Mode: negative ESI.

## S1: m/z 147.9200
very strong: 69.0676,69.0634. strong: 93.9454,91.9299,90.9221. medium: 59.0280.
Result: Reads as inorganic or metal-containing ion. A better scan would help confirm this. Retention time: 2.9 min. Collision energy 21.5.

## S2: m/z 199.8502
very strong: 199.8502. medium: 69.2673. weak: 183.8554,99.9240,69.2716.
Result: Reads as inorganic or metal-containing ion. A better scan would help confirm this. Retention time: 3.0 min. Collision energy 21.5.

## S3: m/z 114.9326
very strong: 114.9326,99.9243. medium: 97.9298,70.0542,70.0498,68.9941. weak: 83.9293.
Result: Reads as inorganic or metal-containing ion. A better scan would help confirm this. Retention time: 3.0 min. Collision energy 21.5.

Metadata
Source: Solanum lycopersicum
Acquired on: Thermo Q Exactive Plus Orbitrap
Run details: extract: isopropanol/chloroform/methanol lipid extraction; treatment: hypoxia (48 h waterlogging); strain: Moneymaker; method: C30 reversed phase, negative mode; material: roots; chromatography: Reversed phase; Thermo Accucore C30 (150 x 2.1mm,2.6um)
Study: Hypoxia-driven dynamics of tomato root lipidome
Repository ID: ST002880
